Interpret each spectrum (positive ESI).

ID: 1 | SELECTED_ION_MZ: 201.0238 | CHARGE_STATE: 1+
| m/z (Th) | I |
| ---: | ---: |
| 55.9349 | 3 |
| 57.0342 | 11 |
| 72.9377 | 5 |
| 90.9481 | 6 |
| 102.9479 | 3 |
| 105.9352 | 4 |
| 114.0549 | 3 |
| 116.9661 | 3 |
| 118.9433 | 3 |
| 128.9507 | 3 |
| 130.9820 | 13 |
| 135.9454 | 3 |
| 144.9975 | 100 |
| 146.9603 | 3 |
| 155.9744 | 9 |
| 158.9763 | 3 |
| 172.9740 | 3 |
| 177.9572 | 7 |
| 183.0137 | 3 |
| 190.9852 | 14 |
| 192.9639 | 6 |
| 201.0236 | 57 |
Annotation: Reads as inorganic or metal-containing ion. (p = 0.80). Elutes at 0.3 min.

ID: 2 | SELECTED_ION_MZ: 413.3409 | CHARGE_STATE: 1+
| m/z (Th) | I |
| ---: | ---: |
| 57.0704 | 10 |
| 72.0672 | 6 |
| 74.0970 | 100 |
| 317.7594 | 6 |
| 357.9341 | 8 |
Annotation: Small ions: 74.0970 C4H12N+, 57.0704 C4H9+. Elutes at 0.4 min.

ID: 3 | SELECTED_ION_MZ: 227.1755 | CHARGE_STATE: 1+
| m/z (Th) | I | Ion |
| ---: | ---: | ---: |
| 55.0694 | 2 |  |
| 57.0705 | 5 | C4H9+ |
| 69.0703 | 5 | C5H9+ |
| 72.0452 | 3 |  |
| 81.0703 | 4 |  |
| 83.0860 | 4 | C6H11+ |
| 86.0970 | 100 | C5H12N+ |
| 95.0856 | 3 |  |
| 97.0641 | 3 |  |
| 114.0917 | 16 | C6H12NO+ |
| 130.9822 | 3 |  |
| 154.1588 | 18 | C10H20N+ |
| 182.1546 | 24 | C11H20NO+ |
| 198.8992 | 4 |  |
| 199.1796 | 8 |  |
| 206.9064 | 3 |  |
| 216.8895 | 4 |  |
| 216.9107 | 7 |  |
| 222.8567 | 4 |  |
| 227.1757 | 38 | C12H23N2O2+ (precursor) |
Annotation: Tentatively Cyclo(L-leucyl-leucyl), CC(C)CC1NC(=O)C(CC(C)C)NC1=O or a related isomer (C12H22N2O2, [M+H]+). (p = 0.52). Elutes at 0.5 min.
Ranked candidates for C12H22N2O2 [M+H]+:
- Cyclo(L-leucyl-leucyl), CC(C)CC1NC(=O)C(CC(C)C)NC1=O (0.37)
- Cyclo-(Leu-Ile), CCC(C)C1N=C(O)C(CC(C)C)N=C1O (0.04)
- something else (0.59)

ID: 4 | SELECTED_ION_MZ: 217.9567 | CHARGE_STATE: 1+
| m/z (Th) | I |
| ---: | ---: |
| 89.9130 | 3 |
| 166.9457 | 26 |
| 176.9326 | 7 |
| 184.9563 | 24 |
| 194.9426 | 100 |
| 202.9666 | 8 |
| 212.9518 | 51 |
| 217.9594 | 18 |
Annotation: Reads as inorganic or metal-containing ion. (p = 0.80). Elutes at 0.5 min.

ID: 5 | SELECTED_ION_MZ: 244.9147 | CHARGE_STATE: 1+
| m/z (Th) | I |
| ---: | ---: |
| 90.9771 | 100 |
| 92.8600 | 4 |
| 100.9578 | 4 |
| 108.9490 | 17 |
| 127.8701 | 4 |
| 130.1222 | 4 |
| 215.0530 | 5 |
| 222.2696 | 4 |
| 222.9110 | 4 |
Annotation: Reads as inorganic or metal-containing ion. (p = 0.65). Elutes at 0.6 min.

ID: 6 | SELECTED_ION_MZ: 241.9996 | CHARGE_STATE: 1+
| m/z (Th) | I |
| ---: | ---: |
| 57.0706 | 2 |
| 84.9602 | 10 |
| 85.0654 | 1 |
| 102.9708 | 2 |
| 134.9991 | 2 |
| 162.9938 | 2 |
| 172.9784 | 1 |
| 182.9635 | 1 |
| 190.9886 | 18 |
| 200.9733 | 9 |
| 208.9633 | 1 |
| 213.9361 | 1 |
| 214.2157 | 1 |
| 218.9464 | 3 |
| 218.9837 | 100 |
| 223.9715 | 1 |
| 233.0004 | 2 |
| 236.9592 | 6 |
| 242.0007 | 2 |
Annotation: Reads as inorganic or metal-containing ion. (p = 0.80). Elutes at 0.6 min.

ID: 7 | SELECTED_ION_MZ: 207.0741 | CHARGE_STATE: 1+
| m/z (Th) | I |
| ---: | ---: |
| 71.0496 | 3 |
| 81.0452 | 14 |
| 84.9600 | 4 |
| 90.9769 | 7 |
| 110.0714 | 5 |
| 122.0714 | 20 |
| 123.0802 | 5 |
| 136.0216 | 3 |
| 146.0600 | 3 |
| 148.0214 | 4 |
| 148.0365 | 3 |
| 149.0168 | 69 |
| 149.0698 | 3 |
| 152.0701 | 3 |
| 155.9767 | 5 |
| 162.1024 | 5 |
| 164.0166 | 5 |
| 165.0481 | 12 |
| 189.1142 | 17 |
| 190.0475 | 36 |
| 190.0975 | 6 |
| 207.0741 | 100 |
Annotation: The ion is C8H12N2NaO3+. This ion alone may not settle the call. Elutes at 0.6 min.

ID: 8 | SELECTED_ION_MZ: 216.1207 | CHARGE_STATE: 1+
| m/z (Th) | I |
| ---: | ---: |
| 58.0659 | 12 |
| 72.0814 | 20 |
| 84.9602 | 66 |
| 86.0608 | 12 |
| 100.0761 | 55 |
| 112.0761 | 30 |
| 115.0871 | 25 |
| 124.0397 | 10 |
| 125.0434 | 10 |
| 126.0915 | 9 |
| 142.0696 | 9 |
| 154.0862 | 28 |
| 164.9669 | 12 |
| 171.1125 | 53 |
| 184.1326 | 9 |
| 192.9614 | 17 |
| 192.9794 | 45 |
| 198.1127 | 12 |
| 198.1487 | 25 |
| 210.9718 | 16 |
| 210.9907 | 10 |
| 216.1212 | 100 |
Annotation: Small ions: 72.0814 C4H10N+. Elutes at 0.6 min.

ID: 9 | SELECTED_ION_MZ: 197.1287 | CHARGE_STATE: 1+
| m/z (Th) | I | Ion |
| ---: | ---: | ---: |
| 57.0707 | 9 | C4H9+ |
| 70.0657 | 8 | C4H8N+ |
| 72.0813 | 5 | C4H10N+ |
| 83.0609 | 8 | C4H7N2+ |
| 95.0609 | 10 | C5H7N2+ |
| 109.0765 | 8 | C6H9N2+ |
| 113.0713 | 19 | C5H9N2O+ |
| 125.0705 | 4 | C6H9N2O+ |
| 127.0725 | 5 |  |
| 134.0599 | 7 | C8H8NO+ |
| 137.1067 | 6 |  |
| 138.0663 | 77 |  |
| 139.0724 | 10 |  |
| 139.0860 | 4 |  |
| 152.0705 | 70 | C8H10NO2+ |
| 152.1071 | 5 | C9H14NO+ |
| 155.0815 | 20 | C7H11N2O2+ |
| 165.1017 | 5 |  |
| 169.0973 | 8 | C8H13N2O2+ |
| 179.1176 | 42 | C10H15N2O+ |
| 180.1205 | 5 |  |
| 197.1283 | 100 | C10H17N2O2+ (precursor) |
Annotation: The ion is C10H17N2O2+. (p = 0.93). Elutes at 0.6 min.

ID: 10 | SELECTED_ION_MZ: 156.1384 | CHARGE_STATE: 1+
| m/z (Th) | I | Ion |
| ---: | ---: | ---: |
| 55.0549 | 2 |  |
| 56.9655 | 2 |  |
| 58.0658 | 100 | C3H8N+ |
| 69.0704 | 2 |  |
| 72.0813 | 2 |  |
| 83.0497 | 7 | C5H7O+ |
| 84.0812 | 2 |  |
| 95.0606 | 2 |  |
| 96.0810 | 2 |  |
| 97.0650 | 2 |  |
| 98.0969 | 14 | C6H12N+ |
| 100.0248 | 2 |  |
| 100.1124 | 3 |  |
| 103.0244 | 2 |  |
| 110.0717 | 14 |  |
| 130.9819 | 1 |  |
| 132.9787 | 4 |  |
| 133.0349 | 9 |  |
| 138.0662 | 4 |  |
| 138.1276 | 3 |  |
| 151.0452 | 6 |  |
| 156.1383 | 48 | C9H18NO+ (precursor) |
Annotation: [M+H]+ of C9H17NO, probably Triacetonamine, CC1(C)CC(=O)CC(C)(C)N1. (p = 0.82). Elutes at 0.7 min.
Ranked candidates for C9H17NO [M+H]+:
- Triacetonamine, CC1(C)CC(=O)CC(C)(C)N1 (0.82)
- something else (0.18)

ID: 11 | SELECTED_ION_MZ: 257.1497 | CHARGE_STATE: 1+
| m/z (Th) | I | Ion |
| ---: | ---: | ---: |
| 69.0707 | 6 | C5H9+ |
| 73.0656 | 2 |  |
| 84.9601 | 9 |  |
| 97.0652 | 13 | C6H9O+ |
| 110.0479 | 4 |  |
| 111.0558 | 14 | C5H7N2O+ |
| 125.0712 | 62 | C6H9N2O+ |
| 163.0863 | 5 | C9H11N2O+ |
| 165.1026 | 4 |  |
| 200.9184 | 6 |  |
| 207.1137 | 2 |  |
| 218.9301 | 3 |  |
| 219.8725 | 3 |  |
| 219.8970 | 3 |  |
| 219.9846 | 4 |  |
| 225.1231 | 21 |  |
| 228.9132 | 2 |  |
| 230.9185 | 2 |  |
| 239.0987 | 2 |  |
| 239.1391 | 100 | C12H19N2O3+ |
| 240.0851 | 7 |  |
| 257.1508 | 41 | C12H21N2O4+ (precursor) |
Annotation: Ion C12H21N2O4+, likely [M+H]+ of C12H20N2O4; structure open. (p = 0.75). Elutes at 0.7 min.

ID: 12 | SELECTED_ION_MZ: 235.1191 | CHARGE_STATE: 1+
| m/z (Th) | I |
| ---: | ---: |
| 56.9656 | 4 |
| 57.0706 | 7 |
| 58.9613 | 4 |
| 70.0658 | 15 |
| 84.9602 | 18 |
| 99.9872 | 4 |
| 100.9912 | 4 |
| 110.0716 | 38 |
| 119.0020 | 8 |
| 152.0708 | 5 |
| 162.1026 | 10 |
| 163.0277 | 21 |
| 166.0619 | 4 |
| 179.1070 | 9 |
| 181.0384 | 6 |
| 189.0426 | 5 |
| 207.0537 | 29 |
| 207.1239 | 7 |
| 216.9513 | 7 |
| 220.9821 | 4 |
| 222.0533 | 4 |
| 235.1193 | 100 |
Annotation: Tentatively Cyclo(his-pro), O=C1C(Cc2cnc[nH]2)N=C(O)C2CCCN12 (C11H14N4O2, [M+H]+). Elutes at 0.7 min.

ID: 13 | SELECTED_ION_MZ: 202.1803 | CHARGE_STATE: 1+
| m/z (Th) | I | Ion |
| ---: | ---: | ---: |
| 51.0151 | 1 |  |
| 57.0706 | 3 | C4H9+ |
| 58.0660 | 3 | C3H8N+ |
| 62.0607 | 25 | C2H8NO+ |
| 62.9411 | 2 |  |
| 81.0705 | 3 |  |
| 83.0862 | 2 |  |
| 84.9602 | 19 |  |
| 85.0653 | 4 | C5H9O+ |
| 102.0918 | 63 | C5H12NO+ |
| 102.9707 | 2 |  |
| 123.1176 | 2 |  |
| 137.1769 | 2 |  |
| 146.1177 | 3 | C7H16NO2+ |
| 174.0925 | 2 |  |
| 184.0280 | 3 |  |
| 184.1693 | 2 |  |
| 185.0374 | 2 |  |
| 191.9890 | 2 |  |
| 202.1802 | 100 | C11H24NO2+ (precursor) |
Annotation: [M+H]+ of C11H23NO2, probably 4-Hydroxy-1-(2-hydroxyethyl)-2,2,6,6-tetramethylpiperidine, CC1(C)CC(O)CC(C)(C)N1CCO. Class: Piperidines. (p = 0.76). Elutes at 0.7 min.
Ranked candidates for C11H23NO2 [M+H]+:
- 4-Hydroxy-1-(2-hydroxyethyl)-2,2,6,6-tetramethylpiperidine, CC1(C)CC(O)CC(C)(C)N1CCO (0.76)
- 1-(2-hydroxyethyl)-2,2,5,6-tetramethylpiperidin-4-ol, CC1C(O)CC(C)(C)N(CCO)C1C (0.04)
- 1-(2-hydroxyethyl)-2,2,5,5-tetramethylpiperidin-4-ol, CC1(C)CN(CCO)C(C)(C)CC1O (0.04)
- something else (0.16)

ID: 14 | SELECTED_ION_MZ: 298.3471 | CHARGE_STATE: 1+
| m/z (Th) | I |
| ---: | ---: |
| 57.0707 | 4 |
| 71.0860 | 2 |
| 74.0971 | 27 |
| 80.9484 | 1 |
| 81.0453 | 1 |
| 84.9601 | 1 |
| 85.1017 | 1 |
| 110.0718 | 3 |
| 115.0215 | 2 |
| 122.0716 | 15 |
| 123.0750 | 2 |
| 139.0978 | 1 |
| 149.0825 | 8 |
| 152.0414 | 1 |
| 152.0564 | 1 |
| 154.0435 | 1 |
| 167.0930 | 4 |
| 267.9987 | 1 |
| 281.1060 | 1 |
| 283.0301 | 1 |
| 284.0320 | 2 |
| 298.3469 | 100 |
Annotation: Best ion formula, uncertain: C20H44N+. Elutes at 0.7 min.

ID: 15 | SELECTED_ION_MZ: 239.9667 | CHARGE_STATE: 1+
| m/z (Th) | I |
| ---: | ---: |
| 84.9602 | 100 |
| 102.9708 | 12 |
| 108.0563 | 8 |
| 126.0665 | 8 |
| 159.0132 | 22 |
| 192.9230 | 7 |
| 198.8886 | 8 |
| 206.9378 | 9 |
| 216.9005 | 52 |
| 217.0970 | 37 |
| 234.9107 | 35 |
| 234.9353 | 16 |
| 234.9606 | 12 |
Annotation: Reads as inorganic or metal-containing ion. (p = 0.80). Elutes at 0.7 min.

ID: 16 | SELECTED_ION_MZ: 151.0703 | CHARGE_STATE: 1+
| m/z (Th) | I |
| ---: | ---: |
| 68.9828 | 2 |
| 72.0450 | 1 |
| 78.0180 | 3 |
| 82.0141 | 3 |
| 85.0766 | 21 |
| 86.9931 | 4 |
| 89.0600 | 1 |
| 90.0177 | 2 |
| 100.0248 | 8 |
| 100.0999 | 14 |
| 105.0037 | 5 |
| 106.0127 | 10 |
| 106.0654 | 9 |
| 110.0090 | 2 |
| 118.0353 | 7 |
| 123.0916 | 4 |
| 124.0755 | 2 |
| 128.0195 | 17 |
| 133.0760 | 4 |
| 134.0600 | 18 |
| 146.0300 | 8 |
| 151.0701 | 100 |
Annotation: Precursor loses C2H7N to 106.0127. Small ions: 85.0766 C4H9N2+, 72.0450 C3H6NO+. Elutes at 0.8 min.

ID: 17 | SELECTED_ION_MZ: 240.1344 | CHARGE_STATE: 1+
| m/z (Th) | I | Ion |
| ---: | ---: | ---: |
| 69.0706 | 16 | C5H9+ |
| 74.0969 | 15 | C4H12N+ |
| 81.0452 | 26 | C4H5N2+ |
| 82.0657 | 3 | C5H8N+ |
| 84.9601 | 7 |  |
| 97.0653 | 11 | C6H9O+ |
| 108.0562 | 20 | C5H6N3+ |
| 126.0663 | 30 | C5H8N3O+ |
| 135.0918 | 6 | C8H11N2+ |
| 151.0864 | 5 | C8H11N2O+ |
| 153.0658 | 4 | C7H9N2O2+ |
| 153.1028 | 4 | C8H13N2O+ |
| 154.8137 | 3 |  |
| 159.0132 | 3 |  |
| 190.9852 | 11 |  |
| 195.1127 | 17 | C10H15N2O2+ |
| 201.0063 | 5 |  |
| 212.0363 | 2 |  |
| 219.0164 | 6 |  |
| 222.1254 | 3 | C11H16N3O2+ |
| 240.1344 | 100 | C11H18N3O3+ (precursor) |
Annotation: Ion C11H18N3O3+, likely [M+H]+ of C11H17N3O3; structure open. (p = 0.72). Elutes at 0.8 min.

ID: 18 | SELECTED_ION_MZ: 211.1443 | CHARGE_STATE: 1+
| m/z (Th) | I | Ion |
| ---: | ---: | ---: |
| 69.0706 | 17 | C5H9+ |
| 70.0658 | 48 | C4H8N+ |
| 73.0654 | 5 | C4H9O+ |
| 86.0970 | 57 | C5H12N+ |
| 97.0401 | 39 | C4H5N2O+ |
| 97.0651 | 10 | C6H9O+ |
| 98.0605 | 21 | C5H8NO+ |
| 114.0916 | 8 | C6H12NO+ |
| 127.0866 | 6 | C6H11N2O+ |
| 130.9816 | 5 |  |
| 134.0600 | 13 | C8H8NO+ |
| 138.1277 | 8 | C9H16N+ |
| 139.0728 | 6 |  |
| 140.0712 | 5 | C7H10NO2+ |
| 148.9770 | 5 |  |
| 152.0706 | 66 | C8H10NO2+ |
| 183.1494 | 17 | C10H19N2O+ |
| 190.9343 | 7 |  |
| 193.1337 | 5 | C11H17N2O+ |
| 200.9187 | 16 |  |
| 205.9276 | 8 |  |
| 211.1443 | 100 | C11H19N2O2+ (precursor) |
Annotation: Tentatively Cyclo(proline-leucine), CC(C)CC1NC(=O)C2CCCN2C1=O or a related isomer (C11H18N2O2, [M+H]+). Class: Carboxylic acids and derivatives. (p = 0.52). Elutes at 0.9 min.
Ranked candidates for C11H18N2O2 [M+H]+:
- Cyclo(proline-leucine), CC(C)CC1NC(=O)C2CCCN2C1=O (0.33)
- something else (0.67)

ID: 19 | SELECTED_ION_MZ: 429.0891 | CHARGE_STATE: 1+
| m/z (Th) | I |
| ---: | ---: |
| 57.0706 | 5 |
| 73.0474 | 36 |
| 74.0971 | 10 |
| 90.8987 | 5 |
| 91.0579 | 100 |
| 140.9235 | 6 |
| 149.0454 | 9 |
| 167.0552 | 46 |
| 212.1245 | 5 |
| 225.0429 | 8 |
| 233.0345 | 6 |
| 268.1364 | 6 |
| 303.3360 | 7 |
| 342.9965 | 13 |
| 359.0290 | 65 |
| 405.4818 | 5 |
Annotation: Reads as siloxane background ion. (p = 0.95). Elutes at 0.9 min.

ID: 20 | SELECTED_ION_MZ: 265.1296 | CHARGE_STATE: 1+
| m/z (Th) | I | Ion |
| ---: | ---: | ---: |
| 81.0453 | 12 | C4H5N2+ |
| 99.0445 | 12 | C5H7O2+ |
| 122.0715 | 77 | C6H8N3+ |
| 123.0786 | 2 |  |
| 134.0599 | 1 |  |
| 139.0979 | 33 | C6H11N4+ |
| 144.0479 | 16 |  |
| 149.0824 | 1 |  |
| 152.0711 | 4 |  |
| 164.1054 | 3 |  |
| 167.0928 | 100 | C7H11N4O+ |
| 202.0974 | 2 |  |
| 207.1239 | 3 |  |
| 209.1032 | 2 |  |
| 217.0864 | 6 |  |
| 219.1235 | 2 |  |
| 237.1348 | 12 | C11H17N4O2+ |
| 247.1195 | 2 |  |
| 265.1296 | 42 | C12H17N4O3+ (precursor) |
Annotation: Ion C12H17N4O3+, likely [M+H]+ of C12H16N4O3; structure open. (p = 0.74). Elutes at 0.9 min.

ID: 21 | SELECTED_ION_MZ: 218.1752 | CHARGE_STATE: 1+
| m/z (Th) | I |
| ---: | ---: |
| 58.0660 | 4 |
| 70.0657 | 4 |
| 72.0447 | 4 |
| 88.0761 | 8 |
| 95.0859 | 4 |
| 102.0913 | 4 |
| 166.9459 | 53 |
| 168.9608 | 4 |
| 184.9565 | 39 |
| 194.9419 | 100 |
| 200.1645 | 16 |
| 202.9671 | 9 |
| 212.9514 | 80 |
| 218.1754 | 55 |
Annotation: Best ion formula, uncertain: C11H24NO3+. This ion alone may not settle the call. Much of the strong signal is not assigned to this ion. Elutes at 0.9 min.

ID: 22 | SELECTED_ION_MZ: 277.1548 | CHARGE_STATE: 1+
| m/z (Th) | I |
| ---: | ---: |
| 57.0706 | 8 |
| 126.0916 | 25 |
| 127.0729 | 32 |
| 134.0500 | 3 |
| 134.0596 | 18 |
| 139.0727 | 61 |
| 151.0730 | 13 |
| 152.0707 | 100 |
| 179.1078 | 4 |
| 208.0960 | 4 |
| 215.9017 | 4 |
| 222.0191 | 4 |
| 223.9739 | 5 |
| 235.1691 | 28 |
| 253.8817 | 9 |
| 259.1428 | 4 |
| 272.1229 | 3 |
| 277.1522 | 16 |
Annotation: Small ions: 152.0707 C8H10NO2+, 126.0916 C7H12NO+. Elutes at 0.9 min.

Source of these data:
MS platform: Q Exactive HF
Study design: Exo-metabolomics of culture supernatant from iron oxidizing bacteria, compared with medium blanks. Supernatants were solid phase extracted and analysed by untargeted LC-MS/MS.
Preparation in this study: Culture supernatant extracted by solid phase extraction (PPL); untargeted LC-MS/MS on Q Exactive HF.
Extract: solid phase extraction (PPL)
Run type: medium control
Data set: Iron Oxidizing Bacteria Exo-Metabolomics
Keywords: Non-targeted Metabolomics, Iron Oxidizing Bacteria, Exo-Metabolome
